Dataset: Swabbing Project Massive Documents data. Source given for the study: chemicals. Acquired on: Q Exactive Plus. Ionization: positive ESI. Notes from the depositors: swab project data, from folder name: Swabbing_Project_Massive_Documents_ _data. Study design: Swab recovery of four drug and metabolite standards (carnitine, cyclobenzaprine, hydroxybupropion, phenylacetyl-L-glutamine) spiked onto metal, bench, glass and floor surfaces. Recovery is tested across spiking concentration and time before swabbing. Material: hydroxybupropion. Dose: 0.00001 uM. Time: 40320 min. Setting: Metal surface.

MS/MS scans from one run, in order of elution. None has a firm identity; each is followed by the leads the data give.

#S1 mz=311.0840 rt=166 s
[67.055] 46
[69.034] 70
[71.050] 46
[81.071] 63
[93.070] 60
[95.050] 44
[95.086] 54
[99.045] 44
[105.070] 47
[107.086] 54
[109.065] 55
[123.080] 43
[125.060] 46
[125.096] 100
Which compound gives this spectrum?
Formula candidates: C18H16O3P+, score 0.53; C19H16ClO2+, score 0.43. If right, neutral C18H15O3P, [M+H]+. Under C18H16O3P+: fragments: 107.086 C8H11+, 105.070 C8H9+, 93.070 C7H9+, 81.071 C6H9+, 67.055 C5H7+.

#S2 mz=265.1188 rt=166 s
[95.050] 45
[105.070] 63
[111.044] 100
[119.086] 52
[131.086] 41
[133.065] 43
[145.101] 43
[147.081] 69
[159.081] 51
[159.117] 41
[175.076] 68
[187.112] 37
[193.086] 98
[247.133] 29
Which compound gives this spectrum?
[M+H]+ of C13H16N2O4, probably Phenylacetylglutamine, NC(=O)CCC(NC(=O)Cc1ccccc1)C(=O)O. Likely class: Carboxylic acids and derivatives. A better scan would help confirm this. Estimated probability 0.72.
Fragment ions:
- 95.050 C6H7O+
- 105.070 C8H9+
- 111.044 C6H7O2+
- 119.086 C9H11+
- 131.086 C10H11+
- 133.065 C9H9O+
- 145.101 C11H13+
- 147.081 C10H11O+
- 159.081 C11H11O+
- 159.117 C12H15+
- 175.076 C11H11O2+ (C2H6N2O2 lost)
- 193.086 C11H13O3+ (C2H4N2O lost)
Structure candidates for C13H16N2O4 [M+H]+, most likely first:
- Phenylacetylglutamine, NC(=O)CCC(NC(=O)Cc1ccccc1)C(=O)O (72%)
- not listed (28%)

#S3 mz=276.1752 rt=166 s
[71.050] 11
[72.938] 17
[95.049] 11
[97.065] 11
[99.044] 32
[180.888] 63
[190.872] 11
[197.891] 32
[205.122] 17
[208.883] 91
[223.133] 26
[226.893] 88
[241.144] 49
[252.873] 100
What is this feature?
By mass alone: 97.065 C6H9O+, 71.050 C4H7O+.

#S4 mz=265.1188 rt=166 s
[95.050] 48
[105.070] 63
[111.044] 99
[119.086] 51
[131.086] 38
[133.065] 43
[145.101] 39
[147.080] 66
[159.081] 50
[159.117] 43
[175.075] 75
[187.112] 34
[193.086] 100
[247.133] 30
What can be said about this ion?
[M+H]+ of C13H16N2O4, probably Phenylacetylglutamine, NC(=O)CCC(NC(=O)Cc1ccccc1)C(=O)O. Likely class: Carboxylic acids and derivatives. A better scan would help confirm this. Estimated probability 0.72.
Fragment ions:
- 95.050 C6H7O+
- 105.070 C8H9+
- 111.044 C6H7O2+
- 119.086 C9H11+
- 131.086 C10H11+
- 133.065 C9H9O+
- 145.101 C11H13+
- 147.080 C10H11O+
- 159.081 C11H11O+
- 159.117 C12H15+
- 175.075 C11H11O2+ (C2H6N2O2 lost)
- 193.086 C11H13O3+ (C2H4N2O lost)
Structure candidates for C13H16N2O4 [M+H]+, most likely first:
- Phenylacetylglutamine, NC(=O)CCC(NC(=O)Cc1ccccc1)C(=O)O (72%)
- not listed (28%)

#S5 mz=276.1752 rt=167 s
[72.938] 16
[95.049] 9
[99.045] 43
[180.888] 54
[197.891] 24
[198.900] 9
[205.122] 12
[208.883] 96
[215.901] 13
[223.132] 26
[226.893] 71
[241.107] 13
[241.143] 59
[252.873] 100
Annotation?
Tentative composition C20H22N+. This spectrum alone may not be enough to confirm it. Much of the strong signal is not assigned to this ion.

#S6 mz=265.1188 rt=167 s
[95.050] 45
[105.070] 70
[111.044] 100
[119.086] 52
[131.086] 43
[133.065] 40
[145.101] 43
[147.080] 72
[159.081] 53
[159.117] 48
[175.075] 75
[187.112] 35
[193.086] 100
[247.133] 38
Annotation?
[M+H]+ of C13H16N2O4, probably Phenylacetylglutamine, NC(=O)CCC(NC(=O)Cc1ccccc1)C(=O)O. Likely class: Carboxylic acids and derivatives. A better scan would help confirm this. Estimated probability 0.72.
Fragment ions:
- 95.050 C6H7O+
- 105.070 C8H9+
- 111.044 C6H7O2+
- 119.086 C9H11+
- 131.086 C10H11+
- 133.065 C9H9O+
- 145.101 C11H13+
- 147.080 C10H11O+
- 159.081 C11H11O+
- 159.117 C12H15+
- 175.075 C11H11O2+ (C2H6N2O2 lost)
- 193.086 C11H13O3+ (C2H4N2O lost)
Structure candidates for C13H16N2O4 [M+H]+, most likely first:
- Phenylacetylglutamine, NC(=O)CCC(NC(=O)Cc1ccccc1)C(=O)O (72%)
- not listed (28%)

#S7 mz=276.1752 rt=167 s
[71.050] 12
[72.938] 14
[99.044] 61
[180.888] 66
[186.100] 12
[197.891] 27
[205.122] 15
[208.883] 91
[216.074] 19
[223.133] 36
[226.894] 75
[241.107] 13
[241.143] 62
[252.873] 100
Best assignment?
By mass alone: 71.050 C4H7O+.

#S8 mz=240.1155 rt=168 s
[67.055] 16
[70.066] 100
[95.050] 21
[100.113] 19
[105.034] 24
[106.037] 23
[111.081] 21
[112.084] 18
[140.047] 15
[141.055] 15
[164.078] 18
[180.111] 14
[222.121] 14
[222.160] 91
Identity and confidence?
By mass alone: 100.113 C6H14N+, 70.066 C4H8N+, 67.055 C5H7+.

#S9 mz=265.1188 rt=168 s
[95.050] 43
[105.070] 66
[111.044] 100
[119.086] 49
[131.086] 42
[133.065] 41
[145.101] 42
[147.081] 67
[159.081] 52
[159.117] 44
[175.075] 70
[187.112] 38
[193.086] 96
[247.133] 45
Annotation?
[M+H]+ of C13H16N2O4, probably Phenylacetylglutamine, NC(=O)CCC(NC(=O)Cc1ccccc1)C(=O)O. Likely class: Carboxylic acids and derivatives. A better scan would help confirm this. Estimated probability 0.72.
Fragment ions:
- 95.050 C6H7O+
- 105.070 C8H9+
- 111.044 C6H7O2+
- 119.086 C9H11+
- 131.086 C10H11+
- 133.065 C9H9O+
- 145.101 C11H13+
- 147.081 C10H11O+
- 159.081 C11H11O+
- 159.117 C12H15+
- 175.075 C11H11O2+ (C2H6N2O2 lost)
- 193.086 C11H13O3+ (C2H4N2O lost)
Structure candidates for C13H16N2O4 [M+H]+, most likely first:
- Phenylacetylglutamine, NC(=O)CCC(NC(=O)Cc1ccccc1)C(=O)O (72%)
- not listed (28%)

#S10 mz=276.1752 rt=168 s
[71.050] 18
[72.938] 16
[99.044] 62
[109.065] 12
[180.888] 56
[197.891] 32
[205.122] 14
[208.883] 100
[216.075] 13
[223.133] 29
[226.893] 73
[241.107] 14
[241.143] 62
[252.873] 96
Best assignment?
By mass alone: 71.050 C4H7O+.

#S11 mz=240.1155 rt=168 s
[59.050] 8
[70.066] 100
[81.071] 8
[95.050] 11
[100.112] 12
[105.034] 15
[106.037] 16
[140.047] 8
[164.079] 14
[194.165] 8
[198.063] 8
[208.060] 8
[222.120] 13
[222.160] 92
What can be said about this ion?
By mass alone: 100.112 C6H14N+, 81.071 C6H9+, 70.066 C4H8N+, 59.050 C3H7O+.

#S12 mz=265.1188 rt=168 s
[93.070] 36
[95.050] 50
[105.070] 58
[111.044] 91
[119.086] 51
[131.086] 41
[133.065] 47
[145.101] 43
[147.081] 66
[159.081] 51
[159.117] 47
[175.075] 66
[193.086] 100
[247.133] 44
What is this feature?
[M+H]+ of C13H16N2O4, probably Phenylacetylglutamine, NC(=O)CCC(NC(=O)Cc1ccccc1)C(=O)O. Likely class: Carboxylic acids and derivatives. A better scan would help confirm this. Estimated probability 0.72.
Fragment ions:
- 93.070 C7H9+ (*Cc1ccccc1)
- 95.050 C6H7O+
- 105.070 C8H9+
- 111.044 C6H7O2+
- 119.086 C9H11+
- 131.086 C10H11+
- 133.065 C9H9O+
- 145.101 C11H13+
- 147.081 C10H11O+
- 159.081 C11H11O+
- 159.117 C12H15+
- 175.075 C11H11O2+ (C2H6N2O2 lost)
- 193.086 C11H13O3+ (C2H4N2O lost)
Structure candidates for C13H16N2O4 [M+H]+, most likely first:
- Phenylacetylglutamine, NC(=O)CCC(NC(=O)Cc1ccccc1)C(=O)O (72%)
- not listed (28%)

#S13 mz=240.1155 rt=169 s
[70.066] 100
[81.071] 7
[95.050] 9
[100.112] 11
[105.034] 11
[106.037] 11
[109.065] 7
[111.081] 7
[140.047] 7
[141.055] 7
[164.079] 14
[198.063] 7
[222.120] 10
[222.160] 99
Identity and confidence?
By mass alone: 100.112 C6H14N+, 81.071 C6H9+, 70.066 C4H8N+.

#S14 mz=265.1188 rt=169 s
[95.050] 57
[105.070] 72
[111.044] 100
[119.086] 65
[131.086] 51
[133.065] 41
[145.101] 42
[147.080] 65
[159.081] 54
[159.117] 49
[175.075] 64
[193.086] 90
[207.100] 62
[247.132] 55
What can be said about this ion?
[M+H]+ of C13H16N2O4, probably Phenylacetylglutamine, NC(=O)CCC(NC(=O)Cc1ccccc1)C(=O)O. Likely class: Carboxylic acids and derivatives. A better scan would help confirm this. Estimated probability 0.72.
Fragment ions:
- 95.050 C6H7O+
- 105.070 C8H9+
- 111.044 C6H7O2+
- 119.086 C9H11+
- 131.086 C10H11+
- 133.065 C9H9O+
- 145.101 C11H13+
- 147.080 C10H11O+
- 159.081 C11H11O+
- 159.117 C12H15+
- 175.075 C11H11O2+ (C2H6N2O2 lost)
- 193.086 C11H13O3+ (C2H4N2O lost)
Structure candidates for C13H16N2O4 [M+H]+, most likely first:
- Phenylacetylglutamine, NC(=O)CCC(NC(=O)Cc1ccccc1)C(=O)O (72%)
- not listed (28%)

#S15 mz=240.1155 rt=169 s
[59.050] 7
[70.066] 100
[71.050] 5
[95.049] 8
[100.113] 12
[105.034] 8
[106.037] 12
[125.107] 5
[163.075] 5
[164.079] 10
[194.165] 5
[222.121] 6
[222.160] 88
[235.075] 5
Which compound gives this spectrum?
By mass alone: 125.107 C7H13N2+, 100.113 C6H14N+, 71.050 C4H7O+, 70.066 C4H8N+, 59.050 C3H7O+.

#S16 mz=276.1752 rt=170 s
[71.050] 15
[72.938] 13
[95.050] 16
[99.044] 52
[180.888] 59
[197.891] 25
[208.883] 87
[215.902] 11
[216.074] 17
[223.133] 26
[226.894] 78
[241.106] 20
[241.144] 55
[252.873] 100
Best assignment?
By mass alone: 71.050 C4H7O+.

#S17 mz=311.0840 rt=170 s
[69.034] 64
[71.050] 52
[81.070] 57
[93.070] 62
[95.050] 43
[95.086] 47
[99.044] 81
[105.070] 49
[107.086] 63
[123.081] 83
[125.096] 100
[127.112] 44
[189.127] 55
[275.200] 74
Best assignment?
Formula candidates: C18H16O3P+, score 0.40; C19H16ClO2+, score 0.39. By mass alone: 107.086 C8H11+, 105.070 C8H9+, 95.086 C7H11+, 93.070 C7H9+, 81.070 C6H9+, 71.050 C4H7O+, 69.034 C4H5O+.

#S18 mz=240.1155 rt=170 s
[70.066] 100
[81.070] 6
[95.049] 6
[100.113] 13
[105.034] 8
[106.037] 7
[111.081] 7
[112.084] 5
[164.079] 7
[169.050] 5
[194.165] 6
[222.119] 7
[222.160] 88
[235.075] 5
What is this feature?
By mass alone: 100.113 C6H14N+, 81.070 C6H9+, 70.066 C4H8N+.

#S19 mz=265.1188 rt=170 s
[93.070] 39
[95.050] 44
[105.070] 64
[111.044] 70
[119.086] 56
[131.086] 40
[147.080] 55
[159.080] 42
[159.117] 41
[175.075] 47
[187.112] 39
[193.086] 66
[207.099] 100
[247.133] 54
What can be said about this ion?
Composition C13H17N2O4+; not identified further. Estimated probability 0.93.
Fragment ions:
- 93.070 C7H9+
- 95.050 C6H7O+
- 105.070 C8H9+
- 111.044 C6H7O2+
- 119.086 C9H11+
- 131.086 C10H11+
- 147.080 C10H11O+
- 159.080 C11H11O+
- 159.117 C12H15+
- 175.075 C11H11O2+ (C2H6N2O2 lost)
- 193.086 C11H13O3+ (C2H4N2O lost)

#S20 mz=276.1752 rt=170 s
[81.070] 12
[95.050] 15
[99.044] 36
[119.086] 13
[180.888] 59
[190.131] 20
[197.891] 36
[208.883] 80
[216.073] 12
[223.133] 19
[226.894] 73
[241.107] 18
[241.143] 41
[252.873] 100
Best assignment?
By mass alone: 119.086 C9H11+, 81.070 C6H9+.

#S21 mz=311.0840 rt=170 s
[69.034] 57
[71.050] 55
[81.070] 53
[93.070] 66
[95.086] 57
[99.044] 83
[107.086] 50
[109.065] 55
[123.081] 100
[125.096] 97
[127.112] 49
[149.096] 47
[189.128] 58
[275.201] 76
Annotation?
Formula candidates: C18H16O3P+, score 0.47; C19H16ClO2+, score 0.42. By mass alone: 107.086 C8H11+, 95.086 C7H11+, 93.070 C7H9+, 81.070 C6H9+, 71.050 C4H7O+, 69.034 C4H5O+.

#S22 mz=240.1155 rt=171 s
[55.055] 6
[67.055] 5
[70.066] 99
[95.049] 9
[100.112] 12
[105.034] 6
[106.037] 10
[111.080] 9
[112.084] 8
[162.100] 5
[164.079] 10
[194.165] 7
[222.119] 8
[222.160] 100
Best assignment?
By mass alone: 100.112 C6H14N+, 70.066 C4H8N+, 55.055 C4H7+.

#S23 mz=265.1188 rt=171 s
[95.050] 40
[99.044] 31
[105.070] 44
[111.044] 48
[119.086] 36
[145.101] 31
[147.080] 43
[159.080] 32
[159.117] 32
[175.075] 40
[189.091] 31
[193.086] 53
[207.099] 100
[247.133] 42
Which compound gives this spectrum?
Composition C13H17N2O4+; not identified further. Estimated probability 0.93.
Fragment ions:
- 95.050 C6H7O+
- 99.044 C5H7O2+
- 105.070 C8H9+
- 111.044 C6H7O2+
- 119.086 C9H11+
- 145.101 C11H13+
- 147.080 C10H11O+
- 159.080 C11H11O+
- 159.117 C12H15+
- 175.075 C11H11O2+ (C2H6N2O2 lost)
- 189.091 C12H13O2+ (CH4N2O2 lost)
- 193.086 C11H13O3+ (C2H4N2O lost)

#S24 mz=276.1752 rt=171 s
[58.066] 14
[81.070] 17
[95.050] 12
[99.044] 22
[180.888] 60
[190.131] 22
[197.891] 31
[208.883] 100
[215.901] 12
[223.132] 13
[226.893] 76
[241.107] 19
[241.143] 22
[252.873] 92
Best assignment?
By mass alone: 81.070 C6H9+, 58.066 C3H8N+.

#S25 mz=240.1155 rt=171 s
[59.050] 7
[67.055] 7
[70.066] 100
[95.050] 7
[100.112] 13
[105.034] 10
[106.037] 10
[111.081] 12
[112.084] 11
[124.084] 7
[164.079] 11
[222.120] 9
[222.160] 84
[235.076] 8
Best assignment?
By mass alone: 100.112 C6H14N+, 70.066 C4H8N+, 67.055 C5H7+, 59.050 C3H7O+.

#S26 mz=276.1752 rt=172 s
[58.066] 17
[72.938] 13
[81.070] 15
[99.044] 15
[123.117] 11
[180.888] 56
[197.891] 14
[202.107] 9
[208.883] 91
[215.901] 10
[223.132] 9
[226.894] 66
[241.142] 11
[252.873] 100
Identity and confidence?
By mass alone: 123.117 C9H15+, 81.070 C6H9+, 58.066 C3H8N+.

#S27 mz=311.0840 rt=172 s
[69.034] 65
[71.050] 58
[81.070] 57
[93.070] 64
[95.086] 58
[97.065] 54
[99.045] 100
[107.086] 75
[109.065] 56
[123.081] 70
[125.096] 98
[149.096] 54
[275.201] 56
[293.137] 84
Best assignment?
By mass alone: 107.086 C8H11+, 95.086 C7H11+, 93.070 C7H9+, 81.070 C6H9+, 71.050 C4H7O+, 69.034 C4H5O+.

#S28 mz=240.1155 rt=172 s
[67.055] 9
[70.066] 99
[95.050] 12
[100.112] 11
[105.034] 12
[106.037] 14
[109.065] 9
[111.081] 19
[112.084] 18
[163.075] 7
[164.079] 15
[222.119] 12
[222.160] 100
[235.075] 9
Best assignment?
By mass alone: 100.112 C6H14N+, 70.066 C4H8N+, 67.055 C5H7+.

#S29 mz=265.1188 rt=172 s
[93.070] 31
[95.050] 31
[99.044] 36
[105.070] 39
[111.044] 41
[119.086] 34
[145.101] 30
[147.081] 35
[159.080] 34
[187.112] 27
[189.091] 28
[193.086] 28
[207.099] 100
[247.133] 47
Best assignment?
Composition C13H17N2O4+; not identified further. Estimated probability 0.93.
Fragment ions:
- 93.070 C7H9+
- 95.050 C6H7O+
- 99.044 C5H7O2+
- 105.070 C8H9+
- 111.044 C6H7O2+
- 119.086 C9H11+
- 145.101 C11H13+
- 147.081 C10H11O+
- 159.080 C11H11O+
- 189.091 C12H13O2+ (CH4N2O2 lost)
- 193.086 C11H13O3+ (C2H4N2O lost)
